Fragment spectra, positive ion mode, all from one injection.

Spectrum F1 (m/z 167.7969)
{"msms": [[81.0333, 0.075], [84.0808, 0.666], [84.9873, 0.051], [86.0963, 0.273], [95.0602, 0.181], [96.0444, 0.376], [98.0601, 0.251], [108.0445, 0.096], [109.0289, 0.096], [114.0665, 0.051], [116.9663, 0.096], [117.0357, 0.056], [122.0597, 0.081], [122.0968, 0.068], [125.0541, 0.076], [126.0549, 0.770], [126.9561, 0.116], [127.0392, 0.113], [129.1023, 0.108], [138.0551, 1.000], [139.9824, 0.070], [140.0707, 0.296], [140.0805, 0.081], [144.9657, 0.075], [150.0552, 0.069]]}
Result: Unknown. Observed at 430 s.

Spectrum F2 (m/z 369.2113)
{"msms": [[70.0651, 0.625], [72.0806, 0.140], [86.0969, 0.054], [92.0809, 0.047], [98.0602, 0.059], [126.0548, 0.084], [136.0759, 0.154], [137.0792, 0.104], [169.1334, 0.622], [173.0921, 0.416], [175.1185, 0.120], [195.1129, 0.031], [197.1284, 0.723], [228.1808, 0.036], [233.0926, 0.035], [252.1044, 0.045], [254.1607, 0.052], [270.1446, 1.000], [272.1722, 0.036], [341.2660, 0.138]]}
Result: Small ions: 173.0921 C7H13N2O3+, 169.1334 C9H17N2O+, 136.0759 C8H10NO+, 126.0548 C6H8NO2+, 98.0602 C5H8NO+, 86.0969 C5H12N+, 72.0806 C4H10N+, 70.0651 C4H8N+. Often a marker: 136.0759 (tyrosine immonium), 70.0651 (proline immonium); isomers are possible. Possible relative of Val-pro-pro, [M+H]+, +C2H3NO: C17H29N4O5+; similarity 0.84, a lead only. Observed at 432 s.

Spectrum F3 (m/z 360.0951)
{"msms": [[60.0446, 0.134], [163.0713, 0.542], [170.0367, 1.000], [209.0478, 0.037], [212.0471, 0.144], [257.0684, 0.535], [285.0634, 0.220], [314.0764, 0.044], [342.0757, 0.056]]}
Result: Likely formula C14H18ClN3O6 ([M+H]+, ion C14H19ClN3O6+). Likely class: Carboxylic acids and derivatives. Confidence 0.83. Observed at 433 s.
Peak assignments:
  60.0446 = C2H6NO+
  163.0713 = C5H11N2O4+
  170.0367 = C8H9ClNO+
  212.0471 = C10H11ClNO2+
  257.0684 = C11H14ClN2O3+
  285.0634 = C12H14ClN2O4+ (loss of C2H5NO2)
Ranked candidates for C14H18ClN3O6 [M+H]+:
  NC(CO)C(=O)NC(Cc1ccc(O)c(Cl)c1)C(=O)NCC(=O)O (in silico) (0.11)
  NC(Cc1ccc(O)c(Cl)c1)C(=O)NCC(=O)NC(CO)C(=O)O (in silico) (0.05)
  none of these (0.84)

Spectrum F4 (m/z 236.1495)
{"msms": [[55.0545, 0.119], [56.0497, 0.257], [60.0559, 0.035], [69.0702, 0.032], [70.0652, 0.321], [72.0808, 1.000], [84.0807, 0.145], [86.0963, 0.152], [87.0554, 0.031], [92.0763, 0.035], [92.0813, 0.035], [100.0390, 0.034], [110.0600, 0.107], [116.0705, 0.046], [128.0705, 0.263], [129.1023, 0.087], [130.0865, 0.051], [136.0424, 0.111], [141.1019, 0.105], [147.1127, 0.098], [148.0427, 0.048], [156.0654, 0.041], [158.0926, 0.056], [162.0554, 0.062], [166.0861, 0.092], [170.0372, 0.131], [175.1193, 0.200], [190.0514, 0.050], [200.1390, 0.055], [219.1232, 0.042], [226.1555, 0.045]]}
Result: Best ion formula, uncertain: C10H22NO5+. Confidence 0.57. Observed at 434 s.
Peak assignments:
  55.0545 = C4H7+
  56.0497 = C3H6N+
  70.0652 = C4H8N+
  72.0808 = C4H10N+
  84.0807 = C5H10N+
  86.0963 = C5H12N+
  110.0600 = C6H8NO+
  116.0705 = C5H10NO2+
  128.0705 = C6H10NO2+
  130.0865 = C6H12NO2+
  156.0654 = C7H10NO3+ (loss of C3H12O2)
  166.0861 = C9H12NO2+ (loss of CH10O3)
  219.1232 = C10H19O5+ (loss of NH3)

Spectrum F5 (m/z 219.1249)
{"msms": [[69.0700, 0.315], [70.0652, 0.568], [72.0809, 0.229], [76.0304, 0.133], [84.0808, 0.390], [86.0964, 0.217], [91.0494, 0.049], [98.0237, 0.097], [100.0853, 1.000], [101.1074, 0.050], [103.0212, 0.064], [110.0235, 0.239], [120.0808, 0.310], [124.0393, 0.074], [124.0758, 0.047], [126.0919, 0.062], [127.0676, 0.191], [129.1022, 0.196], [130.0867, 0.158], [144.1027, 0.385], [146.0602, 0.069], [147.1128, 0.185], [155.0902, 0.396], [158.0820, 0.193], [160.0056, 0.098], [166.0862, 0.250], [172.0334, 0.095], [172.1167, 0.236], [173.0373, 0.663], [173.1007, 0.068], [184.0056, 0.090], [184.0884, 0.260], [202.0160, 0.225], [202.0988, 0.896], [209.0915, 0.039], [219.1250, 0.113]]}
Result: Losses from the precursor: NH3 to 202.0988, H2O + NH3 to 184.0884. Small ions: 129.1022 C6H13N2O+, 126.0919 C7H12NO+, 120.0808 C8H10N+, 86.0964 C5H12N+, 84.0808 C5H10N+, 72.0809 C4H10N+, 70.0652 C4H8N+, 69.0700 C5H9+. Often a marker: 120.0808 (phenylalanine immonium), 86.0964 (leucine or isoleucine immonium), 84.0808 (lysine or pipecolate immonium); isomers are possible. Observed at 435 s.

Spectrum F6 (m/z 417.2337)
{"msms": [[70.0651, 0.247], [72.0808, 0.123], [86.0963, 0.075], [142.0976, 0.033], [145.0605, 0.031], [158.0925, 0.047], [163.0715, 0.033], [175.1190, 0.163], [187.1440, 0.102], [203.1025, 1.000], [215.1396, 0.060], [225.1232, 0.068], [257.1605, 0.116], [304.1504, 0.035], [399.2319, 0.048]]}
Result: Likely formula C18H32N4O7 ([M+H]+, ion C18H33N4O7+). Confidence 0.82. Observed at 437 s.
Peak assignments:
  70.0651 = C4H8N+
  72.0808 = C4H10N+
  86.0963 = C5H12N+
  158.0925 = C6H12N3O2+
  175.1190 = C6H15N4O2+
  187.1440 = C9H19N2O2+
  203.1025 = C8H15N2O4+
  215.1396 = C10H19N2O3+
  225.1232 = C11H17N2O3+
  257.1605 = C11H21N4O3+

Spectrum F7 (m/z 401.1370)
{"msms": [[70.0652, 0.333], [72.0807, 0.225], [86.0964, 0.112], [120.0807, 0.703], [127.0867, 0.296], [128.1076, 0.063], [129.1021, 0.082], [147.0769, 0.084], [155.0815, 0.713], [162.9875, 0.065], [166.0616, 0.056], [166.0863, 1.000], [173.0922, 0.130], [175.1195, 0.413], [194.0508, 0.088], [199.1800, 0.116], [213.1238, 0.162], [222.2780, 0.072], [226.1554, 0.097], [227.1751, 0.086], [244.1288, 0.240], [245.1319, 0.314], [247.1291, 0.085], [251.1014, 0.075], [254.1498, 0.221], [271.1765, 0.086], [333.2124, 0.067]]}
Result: Small ions: 173.0922 C7H13N2O3+, 155.0815 C7H11N2O2+, 147.0769 C5H11N2O3+, 129.1021 C6H13N2O+, 127.0867 C6H11N2O+, 120.0807 C8H10N+, 86.0964 C5H12N+, 72.0807 C4H10N+, 70.0652 C4H8N+. Often a marker: 120.0807 (phenylalanine immonium), 70.0652 (proline immonium); isomers are possible. Observed at 439 s.

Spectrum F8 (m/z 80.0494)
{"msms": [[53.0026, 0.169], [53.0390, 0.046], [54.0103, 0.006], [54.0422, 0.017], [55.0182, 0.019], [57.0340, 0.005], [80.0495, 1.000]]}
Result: Ion formula C5H6N+; adduct and structure open. May be an in-source fragment. Observed at 441 s.

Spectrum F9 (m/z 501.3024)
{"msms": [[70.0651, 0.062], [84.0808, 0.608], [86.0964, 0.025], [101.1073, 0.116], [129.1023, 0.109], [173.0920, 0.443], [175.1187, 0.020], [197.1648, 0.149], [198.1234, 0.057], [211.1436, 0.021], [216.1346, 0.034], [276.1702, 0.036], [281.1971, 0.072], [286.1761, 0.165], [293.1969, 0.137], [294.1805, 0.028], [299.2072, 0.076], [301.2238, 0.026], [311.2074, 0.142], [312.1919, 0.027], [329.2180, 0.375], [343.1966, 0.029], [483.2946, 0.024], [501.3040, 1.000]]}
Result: Best ion formula, uncertain: C22H41N6O7+. Confidence 0.83. Observed at 442 s.
Peak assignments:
  70.0651 = C4H8N+
  84.0808 = C5H10N+
  86.0964 = C5H12N+
  101.1073 = C5H13N2+
  129.1023 = C6H13N2O+
  173.0920 = C7H13N2O3+
  197.1648 = C11H21N2O+
  198.1234 = C9H16N3O2+
  216.1346 = C9H18N3O3+
  276.1702 = C15H22N3O2+
  281.1971 = C14H25N4O2+
  286.1761 = C13H24N3O4+
  293.1969 = C15H25N4O2+
  294.1805 = C15H24N3O3+
  299.2072 = C14H27N4O3+
  301.2238 = C14H29N4O3+
  312.1919 = C15H26N3O4+
  329.2180 = C15H29N4O4+
  343.1966 = C15H27N4O5+
  501.3040 = C22H41N6O7+ (precursor)

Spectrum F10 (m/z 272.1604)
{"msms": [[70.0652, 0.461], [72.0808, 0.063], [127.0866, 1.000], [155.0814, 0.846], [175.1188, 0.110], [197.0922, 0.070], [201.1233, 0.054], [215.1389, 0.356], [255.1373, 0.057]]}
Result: Tentatively Gly-Pro-Val, CC(C)C(NC(=O)C1CCCN1C(=O)CN)C(=O)O or a related isomer (C12H21N3O4, [M+H]+). Likely class: Polypeptides. Confidence 0.67. Observed at 443 s.
Peak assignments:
  70.0652 = C4H8N+
  72.0808 = C4H10N+
  127.0866 = C6H11N2O+
  155.0814 = C7H11N2O2+
  197.0922 = C9H13N2O3+ (loss of C3H9NO)
  201.1233 = C9H17N2O3+ (loss of C3H5NO)
  215.1389 = C10H19N2O3+ (loss of C2H3NO)
Ranked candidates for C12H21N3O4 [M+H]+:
  Gly-Pro-Val, CC(C)C(NC(=O)C1CCCN1C(=O)CN)C(=O)O (0.67)
  none of these (0.33)

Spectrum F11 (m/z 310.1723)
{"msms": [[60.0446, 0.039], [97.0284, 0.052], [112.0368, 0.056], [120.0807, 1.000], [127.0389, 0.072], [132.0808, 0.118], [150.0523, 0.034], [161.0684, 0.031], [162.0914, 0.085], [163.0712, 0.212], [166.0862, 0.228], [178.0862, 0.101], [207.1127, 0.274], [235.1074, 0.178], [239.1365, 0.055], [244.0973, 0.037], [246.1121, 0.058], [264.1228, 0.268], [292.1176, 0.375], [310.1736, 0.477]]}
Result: Small ions: 127.0389 C6H7O3+, 97.0284 C5H5O2+. Observed at 443 s.

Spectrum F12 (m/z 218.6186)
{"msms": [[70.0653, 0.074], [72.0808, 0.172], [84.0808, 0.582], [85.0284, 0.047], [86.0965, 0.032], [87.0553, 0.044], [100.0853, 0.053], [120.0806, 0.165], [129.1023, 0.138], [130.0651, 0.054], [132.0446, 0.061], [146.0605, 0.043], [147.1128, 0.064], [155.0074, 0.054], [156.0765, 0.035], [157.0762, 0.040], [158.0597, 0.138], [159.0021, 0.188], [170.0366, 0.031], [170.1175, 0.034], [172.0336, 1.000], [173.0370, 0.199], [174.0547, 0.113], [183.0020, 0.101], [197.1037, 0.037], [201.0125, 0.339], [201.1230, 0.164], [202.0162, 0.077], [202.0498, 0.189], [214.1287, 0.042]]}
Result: Unassigned. Observed at 446 s.

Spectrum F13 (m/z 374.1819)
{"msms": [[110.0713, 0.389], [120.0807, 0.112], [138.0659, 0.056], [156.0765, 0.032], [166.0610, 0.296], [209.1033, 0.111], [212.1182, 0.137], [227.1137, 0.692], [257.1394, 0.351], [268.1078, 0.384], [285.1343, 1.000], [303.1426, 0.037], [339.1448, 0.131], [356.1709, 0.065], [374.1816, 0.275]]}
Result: [M+H]+ of C18H23N5O4; probably CC(NC(=O)C(Cc1cnc[nH]1)NC(=O)C(N)Cc1ccccc1)C(=O)O or a near isomer. Confidence 0.83. Observed at 446 s.
Peak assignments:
  110.0713 = C5H8N3+
  120.0807 = C8H10N+
  138.0659 = C6H8N3O+
  166.0610 = C7H8N3O2+
  209.1033 = C9H13N4O2+
  212.1182 = C13H14N3+
  227.1137 = C9H15N4O3+
  257.1394 = C14H17N4O+
  268.1078 = C15H14N3O2+
  285.1343 = C15H17N4O2+ (loss of C3H7NO2)
  339.1448 = C18H19N4O3+ (loss of H2O + NH3)
  356.1709 = C18H22N5O3+ (loss of H2O)
  374.1816 = C18H24N5O4+ (precursor)
Ranked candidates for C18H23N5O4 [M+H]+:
  CC(NC(=O)C(Cc1cnc[nH]1)NC(=O)C(N)Cc1ccccc1)C(=O)O (0.83)
  none of these (0.17)

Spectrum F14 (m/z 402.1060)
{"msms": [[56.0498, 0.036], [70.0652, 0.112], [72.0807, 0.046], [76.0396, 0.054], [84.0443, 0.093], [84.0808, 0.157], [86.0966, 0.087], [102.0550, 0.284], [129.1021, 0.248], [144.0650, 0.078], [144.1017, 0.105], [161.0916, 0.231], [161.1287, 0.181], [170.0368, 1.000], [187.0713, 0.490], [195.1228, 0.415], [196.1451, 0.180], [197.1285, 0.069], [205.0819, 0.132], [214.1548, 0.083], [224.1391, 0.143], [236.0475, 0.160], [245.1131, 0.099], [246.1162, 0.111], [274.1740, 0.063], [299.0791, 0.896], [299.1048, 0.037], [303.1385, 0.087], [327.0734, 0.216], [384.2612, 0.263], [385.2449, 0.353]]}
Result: Likely formula C16H20ClN3O7 ([M+H]+, ion C16H21ClN3O7+). Confidence 0.83. Observed at 448 s.
Peak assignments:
  70.0652 = C4H8N+
  72.0807 = C4H10N+
  76.0396 = C2H6NO2+
  84.0443 = C4H6NO+
  84.0808 = C5H10N+
  86.0966 = C5H12N+
  102.0550 = C4H8NO2+
  129.1021 = C6H13N2O+
  144.0650 = C6H10NO3+
  144.1017 = C7H14NO2+
  161.0916 = C6H13N2O3+
  161.1287 = C7H17N2O2+
  170.0368 = C8H9ClNO+
  187.0713 = C7H11N2O4+
  196.1451 = C10H18N3O+
  205.0819 = C7H13N2O5+
  224.1391 = C11H18N3O2+
  236.0475 = C12H11ClNO2+
  245.1131 = C10H17N2O5+
  299.0791 = C13H16ClN2O4+
  327.0734 = C14H16ClN2O5+ (loss of C2H5NO2)

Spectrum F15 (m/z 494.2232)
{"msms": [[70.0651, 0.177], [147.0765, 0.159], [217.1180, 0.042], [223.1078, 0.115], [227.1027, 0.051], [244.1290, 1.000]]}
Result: Best ion formula, uncertain: C22H32N5O8+. Confidence 0.79. Observed at 449 s.
Peak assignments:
  70.0651 = C4H8N+
  147.0765 = C5H11N2O3+
  217.1180 = C9H17N2O4+
  223.1078 = C11H15N2O3+
  227.1027 = C10H15N2O4+
  244.1290 = C10H18N3O4+

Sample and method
Species: Homo sapiens
Material: vaginal fluid
Method: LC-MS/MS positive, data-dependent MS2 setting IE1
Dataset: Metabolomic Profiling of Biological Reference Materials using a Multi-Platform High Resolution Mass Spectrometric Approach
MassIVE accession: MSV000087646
